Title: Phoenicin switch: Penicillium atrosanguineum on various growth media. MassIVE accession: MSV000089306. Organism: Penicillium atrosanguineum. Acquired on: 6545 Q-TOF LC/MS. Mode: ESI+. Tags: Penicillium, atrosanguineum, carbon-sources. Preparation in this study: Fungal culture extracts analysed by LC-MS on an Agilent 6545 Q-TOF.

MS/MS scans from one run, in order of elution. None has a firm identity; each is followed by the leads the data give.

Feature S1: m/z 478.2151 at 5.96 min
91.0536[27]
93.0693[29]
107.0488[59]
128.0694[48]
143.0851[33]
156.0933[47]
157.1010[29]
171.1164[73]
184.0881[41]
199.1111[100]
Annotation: Low-mass fragments fit 171.1164 C13H15+, 157.1010 C12H13+, 143.0851 C11H11+, 93.0693 C7H9+, 91.0536 C7H7+. Possible markers: 91.0536 (benzyl or tropylium). Formula: undetermined. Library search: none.

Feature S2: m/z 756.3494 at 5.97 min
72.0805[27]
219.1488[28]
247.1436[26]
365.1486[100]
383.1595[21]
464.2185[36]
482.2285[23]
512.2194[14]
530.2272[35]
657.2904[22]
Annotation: Low-mass fragments fit 72.0805 C4H10N+. Candidate ion formulas, none certain: C43H54N3O5S2+, score 0.12. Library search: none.

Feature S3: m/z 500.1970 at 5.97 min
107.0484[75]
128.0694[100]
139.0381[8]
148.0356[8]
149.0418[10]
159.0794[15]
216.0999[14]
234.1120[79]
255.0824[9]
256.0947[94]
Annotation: Reads as metal adduct ion. Confidence 0.51.

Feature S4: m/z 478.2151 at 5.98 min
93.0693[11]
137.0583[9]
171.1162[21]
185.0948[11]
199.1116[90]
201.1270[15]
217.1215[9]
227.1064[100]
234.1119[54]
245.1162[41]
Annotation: Low-mass fragments fit 171.1162 C13H15+, 93.0693 C7H9+. Formula: undetermined. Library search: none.

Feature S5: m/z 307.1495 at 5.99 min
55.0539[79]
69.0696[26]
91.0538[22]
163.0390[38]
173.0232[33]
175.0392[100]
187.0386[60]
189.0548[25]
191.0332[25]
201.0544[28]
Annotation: Low-mass fragments fit 91.0538 C7H7+, 69.0696 C5H9+, 55.0539 C4H7+. Possible markers: 91.0538 (benzyl or tropylium). Formula: undetermined. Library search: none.

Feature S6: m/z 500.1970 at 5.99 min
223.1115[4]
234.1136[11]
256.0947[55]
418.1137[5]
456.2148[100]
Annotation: Candidate ion formulas, none certain: C30H31NO4P+, score 0.70. Top candidate: [M+H]+ of C30H30NO4P. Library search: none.

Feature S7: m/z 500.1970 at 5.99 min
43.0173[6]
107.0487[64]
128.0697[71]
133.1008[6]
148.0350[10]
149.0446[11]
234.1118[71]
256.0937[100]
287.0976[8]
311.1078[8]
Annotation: Reads as metal adduct ion. Confidence 0.51.

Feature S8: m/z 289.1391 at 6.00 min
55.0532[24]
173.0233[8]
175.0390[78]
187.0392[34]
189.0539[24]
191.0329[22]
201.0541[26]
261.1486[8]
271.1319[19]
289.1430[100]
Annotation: Low-mass fragments fit 55.0532 C4H7+. Formula: undetermined. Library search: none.

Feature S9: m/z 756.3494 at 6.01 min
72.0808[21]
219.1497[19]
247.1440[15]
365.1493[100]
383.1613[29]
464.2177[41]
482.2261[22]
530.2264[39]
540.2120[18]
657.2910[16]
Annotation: Low-mass fragments fit 72.0808 C4H10N+. Formula: undetermined. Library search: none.

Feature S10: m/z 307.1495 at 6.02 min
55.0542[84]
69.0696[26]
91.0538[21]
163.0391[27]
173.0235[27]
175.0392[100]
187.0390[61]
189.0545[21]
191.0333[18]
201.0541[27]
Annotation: Low-mass fragments fit 91.0538 C7H7+, 69.0696 C5H9+, 55.0542 C4H7+. Possible markers: 91.0538 (benzyl or tropylium). Formula: undetermined. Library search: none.

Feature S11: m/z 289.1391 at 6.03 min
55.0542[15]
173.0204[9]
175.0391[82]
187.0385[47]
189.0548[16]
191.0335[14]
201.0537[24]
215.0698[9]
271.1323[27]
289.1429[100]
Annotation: Low-mass fragments fit 55.0542 C4H7+. Formula: undetermined. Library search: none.

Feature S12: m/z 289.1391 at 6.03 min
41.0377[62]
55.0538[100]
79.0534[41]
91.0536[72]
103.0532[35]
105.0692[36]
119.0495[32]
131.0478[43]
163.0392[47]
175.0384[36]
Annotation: Low-mass fragments fit 105.0692 C8H9+, 91.0536 C7H7+, 79.0534 C6H7+, 55.0538 C4H7+, 41.0377 C3H5+. Possible markers: 91.0536 (benzyl or tropylium). Candidate ion formulas, none certain: C12H21N2O6+, score 0.44. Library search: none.

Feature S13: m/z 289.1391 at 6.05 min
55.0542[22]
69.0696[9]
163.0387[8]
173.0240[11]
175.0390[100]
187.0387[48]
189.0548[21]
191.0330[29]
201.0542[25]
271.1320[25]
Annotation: Low-mass fragments fit 69.0696 C5H9+, 55.0542 C4H7+. Formula: undetermined. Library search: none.

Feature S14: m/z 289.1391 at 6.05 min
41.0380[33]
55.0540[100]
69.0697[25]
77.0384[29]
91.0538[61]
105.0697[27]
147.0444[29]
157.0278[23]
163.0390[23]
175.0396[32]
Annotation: Low-mass fragments fit 105.0697 C8H9+, 91.0538 C7H7+, 77.0384 C6H5+, 69.0697 C5H9+, 55.0540 C4H7+, 41.0380 C3H5+. Possible markers: 91.0538 (benzyl or tropylium). Candidate ion formulas, none certain: C12H21N2O6+, score 0.47. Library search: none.

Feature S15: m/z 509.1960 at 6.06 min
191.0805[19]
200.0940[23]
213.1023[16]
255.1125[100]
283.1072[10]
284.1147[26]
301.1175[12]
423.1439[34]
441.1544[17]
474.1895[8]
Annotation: Candidate ion formulas, none certain: C27H27F2N4O4+, score 0.22. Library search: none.

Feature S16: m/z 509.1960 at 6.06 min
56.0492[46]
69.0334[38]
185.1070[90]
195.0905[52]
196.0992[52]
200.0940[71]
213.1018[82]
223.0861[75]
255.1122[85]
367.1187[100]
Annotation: Low-mass fragments fit 56.0492 C3H6N+. Formula: undetermined. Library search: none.

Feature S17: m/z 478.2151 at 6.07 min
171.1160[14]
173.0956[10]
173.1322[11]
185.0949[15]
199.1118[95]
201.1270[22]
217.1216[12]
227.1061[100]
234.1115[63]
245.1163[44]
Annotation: Low-mass fragments fit 173.1322 C13H17+, 171.1160 C13H15+. Candidate ion formulas, none certain: C27H32N3O3S+, score 0.10; C21H33N3NaO8+, score 0.09. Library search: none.

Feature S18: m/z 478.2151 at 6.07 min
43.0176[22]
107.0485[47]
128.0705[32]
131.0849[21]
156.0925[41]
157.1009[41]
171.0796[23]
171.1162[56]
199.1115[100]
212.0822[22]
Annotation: Low-mass fragments fit 171.1162 C13H15+, 157.1009 C12H13+, 131.0849 C10H11+, 43.0176 C2H3O+. Formula: undetermined. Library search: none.

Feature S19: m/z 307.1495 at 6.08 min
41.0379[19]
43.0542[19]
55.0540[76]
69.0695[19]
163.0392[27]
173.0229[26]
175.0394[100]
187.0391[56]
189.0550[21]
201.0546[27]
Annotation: Low-mass fragments fit 69.0695 C5H9+, 55.0540 C4H7+, 43.0542 C3H7+, 41.0379 C3H5+. Formula: undetermined. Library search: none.

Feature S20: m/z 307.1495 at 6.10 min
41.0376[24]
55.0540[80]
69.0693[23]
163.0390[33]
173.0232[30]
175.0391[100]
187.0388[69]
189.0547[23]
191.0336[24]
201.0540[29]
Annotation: Ion formula probably C15H24NaO5+. The call may need more than this one scan.

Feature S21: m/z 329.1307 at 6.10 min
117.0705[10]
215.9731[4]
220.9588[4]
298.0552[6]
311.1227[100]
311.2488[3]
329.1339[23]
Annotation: Ion formula probably C18H21N2O2S+. This scan alone may not settle the call. Confidence 0.74.
Assigned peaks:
- 117.0705 = C9H9+
- 311.1227 = C18H19N2OS+ (H2O lost)
- 329.1339 = C18H21N2O2S+ (precursor)

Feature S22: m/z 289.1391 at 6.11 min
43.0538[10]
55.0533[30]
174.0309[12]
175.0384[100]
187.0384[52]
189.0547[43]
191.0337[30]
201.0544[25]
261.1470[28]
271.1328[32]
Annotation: Low-mass fragments fit 55.0533 C4H7+, 43.0538 C3H7+. Formula: undetermined. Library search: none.

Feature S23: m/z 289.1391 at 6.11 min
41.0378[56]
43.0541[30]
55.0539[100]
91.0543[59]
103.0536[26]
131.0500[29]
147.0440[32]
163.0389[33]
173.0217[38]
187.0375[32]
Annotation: Low-mass fragments fit 103.0536 C8H7+, 91.0543 C7H7+, 55.0539 C4H7+, 43.0541 C3H7+, 41.0378 C3H5+. Possible markers: 91.0543 (benzyl or tropylium). Candidate ion formulas, none certain: C12H21N2O6+, score 0.23. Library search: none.

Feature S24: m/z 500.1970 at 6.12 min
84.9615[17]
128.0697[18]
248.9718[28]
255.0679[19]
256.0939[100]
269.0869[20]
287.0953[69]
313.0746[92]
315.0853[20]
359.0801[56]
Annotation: Formula: undetermined. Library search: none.

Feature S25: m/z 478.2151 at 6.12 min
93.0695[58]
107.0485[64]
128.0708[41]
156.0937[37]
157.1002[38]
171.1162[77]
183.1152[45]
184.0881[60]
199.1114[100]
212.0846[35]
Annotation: Low-mass fragments fit 171.1162 C13H15+, 128.0708 C6H10NO2+, 93.0695 C7H9+. Formula: undetermined. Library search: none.

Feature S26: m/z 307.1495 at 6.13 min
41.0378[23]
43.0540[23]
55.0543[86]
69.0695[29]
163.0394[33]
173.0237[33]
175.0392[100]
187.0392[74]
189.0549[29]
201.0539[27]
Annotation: Ion formula probably C15H24NaO5+. The call may need more than this one scan. Confidence 0.58.
Assigned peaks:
- 41.0378 = C3H5+
- 43.0540 = C3H7+
- 55.0543 = C4H7+
- 69.0695 = C5H9+
- 163.0394 = C9H7O3+

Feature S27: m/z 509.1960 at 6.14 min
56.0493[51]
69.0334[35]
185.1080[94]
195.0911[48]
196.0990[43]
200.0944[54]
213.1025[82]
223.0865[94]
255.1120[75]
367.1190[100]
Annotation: Low-mass fragments fit 56.0493 C3H6N+. Formula: undetermined. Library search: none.

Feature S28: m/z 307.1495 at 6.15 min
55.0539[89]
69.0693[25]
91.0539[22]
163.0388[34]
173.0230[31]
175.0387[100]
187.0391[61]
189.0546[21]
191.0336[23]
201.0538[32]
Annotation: Low-mass fragments fit 91.0539 C7H7+, 69.0693 C5H9+, 55.0539 C4H7+. Possible markers: 91.0539 (benzyl or tropylium). Formula: undetermined. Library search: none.

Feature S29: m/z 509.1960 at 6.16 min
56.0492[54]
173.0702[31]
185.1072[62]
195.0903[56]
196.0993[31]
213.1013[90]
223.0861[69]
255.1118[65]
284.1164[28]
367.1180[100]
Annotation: Low-mass fragments fit 56.0492 C3H6N+. Formula: undetermined. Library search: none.

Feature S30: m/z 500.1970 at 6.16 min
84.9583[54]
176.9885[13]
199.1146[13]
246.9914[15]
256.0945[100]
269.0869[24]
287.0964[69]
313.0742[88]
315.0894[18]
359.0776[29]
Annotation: Formula: undetermined. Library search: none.

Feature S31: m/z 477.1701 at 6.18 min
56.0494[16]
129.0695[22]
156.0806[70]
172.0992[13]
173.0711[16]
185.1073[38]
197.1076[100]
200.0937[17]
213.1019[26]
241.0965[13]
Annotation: Reads as calcium adduct ion (CaC13H33N4O12+). Confidence 0.58.

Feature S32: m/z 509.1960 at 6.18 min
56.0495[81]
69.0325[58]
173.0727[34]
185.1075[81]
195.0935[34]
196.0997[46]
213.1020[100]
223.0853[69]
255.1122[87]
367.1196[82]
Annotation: Low-mass fragments fit 56.0495 C3H6N+. Formula: undetermined. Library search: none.

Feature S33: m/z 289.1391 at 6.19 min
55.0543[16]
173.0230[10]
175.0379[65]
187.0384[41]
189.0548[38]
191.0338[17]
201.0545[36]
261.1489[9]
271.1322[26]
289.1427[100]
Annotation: Low-mass fragments fit 55.0543 C4H7+. Formula: undetermined. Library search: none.

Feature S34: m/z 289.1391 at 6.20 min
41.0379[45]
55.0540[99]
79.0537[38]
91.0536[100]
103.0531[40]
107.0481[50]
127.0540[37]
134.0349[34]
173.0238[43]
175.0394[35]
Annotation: Low-mass fragments fit 91.0536 C7H7+, 79.0537 C6H7+, 55.0540 C4H7+, 41.0379 C3H5+. Possible markers: 91.0536 (benzyl or tropylium). Candidate ion formulas, none certain: C12H21N2O6+, score 0.47. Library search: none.
